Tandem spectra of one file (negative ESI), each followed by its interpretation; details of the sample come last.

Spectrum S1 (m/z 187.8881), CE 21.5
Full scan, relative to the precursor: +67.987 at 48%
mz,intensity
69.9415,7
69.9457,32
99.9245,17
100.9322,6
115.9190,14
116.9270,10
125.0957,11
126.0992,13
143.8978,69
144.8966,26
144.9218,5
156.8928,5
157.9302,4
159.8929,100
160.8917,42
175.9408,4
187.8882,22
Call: Likely inorganic or metal-containing ion. Estimated probability 0.80. RT = 35.8 min

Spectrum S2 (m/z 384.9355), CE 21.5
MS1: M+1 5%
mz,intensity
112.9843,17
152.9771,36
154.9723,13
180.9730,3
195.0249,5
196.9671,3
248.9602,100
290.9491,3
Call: Likely inorganic or metal-containing ion. Estimated probability 0.80. RT = 35.7 min

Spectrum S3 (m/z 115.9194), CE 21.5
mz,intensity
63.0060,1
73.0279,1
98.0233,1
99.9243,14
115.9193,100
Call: Likely inorganic or metal-containing ion. Estimated probability 0.80. RT = 35.7 min

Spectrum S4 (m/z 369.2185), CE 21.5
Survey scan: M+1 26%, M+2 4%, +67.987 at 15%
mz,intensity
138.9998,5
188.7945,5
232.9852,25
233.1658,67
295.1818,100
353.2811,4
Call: Tentative formulas, best first: C22H29N2O3- (score 0.84, explains 61%). If right, neutral C22H30N2O3, [M-H]-. Under C22H29N2O3-: fragments: 295.1818 C19H23N2O-, 233.1658 C14H21N2O-. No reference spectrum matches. RT = 35.7 min

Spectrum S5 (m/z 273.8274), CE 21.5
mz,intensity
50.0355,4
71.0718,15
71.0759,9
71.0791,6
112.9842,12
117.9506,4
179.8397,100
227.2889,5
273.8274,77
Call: Likely inorganic or metal-containing ion. Estimated probability 0.80. RT = 35.7 min

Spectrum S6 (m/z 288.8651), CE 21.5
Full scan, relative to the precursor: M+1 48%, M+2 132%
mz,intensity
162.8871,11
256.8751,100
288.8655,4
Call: Likely inorganic or metal-containing ion. Estimated probability 0.65. RT = 35.8 min

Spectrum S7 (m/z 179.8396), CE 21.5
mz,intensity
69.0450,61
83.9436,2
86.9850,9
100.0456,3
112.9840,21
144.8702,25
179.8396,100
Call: Likely inorganic or metal-containing ion. Estimated probability 0.80. RT = 35.8 min

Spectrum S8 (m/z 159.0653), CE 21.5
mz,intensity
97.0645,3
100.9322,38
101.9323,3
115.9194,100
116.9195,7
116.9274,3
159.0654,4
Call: Likely inorganic or metal-containing ion. Estimated probability 0.80. The spectrum may be mixed. RT = 35.8 min

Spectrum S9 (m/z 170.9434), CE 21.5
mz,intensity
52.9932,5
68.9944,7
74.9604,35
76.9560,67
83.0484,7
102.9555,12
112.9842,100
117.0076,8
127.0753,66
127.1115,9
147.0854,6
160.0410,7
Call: Likely inorganic or metal-containing ion. Estimated probability 0.80. The spectrum may be mixed. RT = 35.8 min

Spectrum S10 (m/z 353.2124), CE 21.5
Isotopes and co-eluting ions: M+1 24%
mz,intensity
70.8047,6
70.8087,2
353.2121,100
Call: Tentative composition C23H29O3-. This scan alone may not settle the call. RT = 35.7 min

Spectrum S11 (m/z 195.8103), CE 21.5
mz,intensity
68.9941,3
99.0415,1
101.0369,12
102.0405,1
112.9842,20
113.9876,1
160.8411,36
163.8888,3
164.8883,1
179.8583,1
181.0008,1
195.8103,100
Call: Likely inorganic or metal-containing ion. Estimated probability 0.80. RT = 35.7 min

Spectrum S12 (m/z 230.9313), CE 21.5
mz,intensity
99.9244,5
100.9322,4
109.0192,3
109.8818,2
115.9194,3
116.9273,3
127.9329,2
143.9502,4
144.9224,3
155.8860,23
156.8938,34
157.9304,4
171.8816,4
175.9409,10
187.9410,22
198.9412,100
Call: Likely inorganic or metal-containing ion. Estimated probability 0.80. RT = 35.8 min

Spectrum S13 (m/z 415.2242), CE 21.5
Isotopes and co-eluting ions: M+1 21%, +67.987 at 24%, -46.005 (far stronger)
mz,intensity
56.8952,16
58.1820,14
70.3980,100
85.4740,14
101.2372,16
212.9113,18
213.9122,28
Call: Tentative composition C23H31N2O5-. Some main peaks are unassigned, so the spectrum may be mixed. RT = 35.8 min

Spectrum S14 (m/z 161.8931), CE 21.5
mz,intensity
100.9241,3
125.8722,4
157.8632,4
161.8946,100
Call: Likely inorganic or metal-containing ion. Estimated probability 0.80. The spectrum may be mixed. RT = 35.8 min

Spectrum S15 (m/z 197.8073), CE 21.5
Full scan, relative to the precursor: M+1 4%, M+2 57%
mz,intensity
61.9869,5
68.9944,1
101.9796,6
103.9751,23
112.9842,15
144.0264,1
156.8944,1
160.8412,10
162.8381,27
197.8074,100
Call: Likely inorganic or metal-containing ion. Estimated probability 0.80. RT = 35.8 min

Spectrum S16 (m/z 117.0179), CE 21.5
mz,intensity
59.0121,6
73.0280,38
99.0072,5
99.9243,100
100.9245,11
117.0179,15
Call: Likely inorganic or metal-containing ion. Estimated probability 0.80. The spectrum may be mixed. RT = 35.8 min

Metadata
Source: Solanum lycopersicum
Mass spectrometer: Thermo Q Exactive Plus Orbitrap
Treatment: hypoxia (48 h waterlogging)
Extract: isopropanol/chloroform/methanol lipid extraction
Material: roots
Strain: Moneymaker
Method: C30 reversed phase, negative mode
Project: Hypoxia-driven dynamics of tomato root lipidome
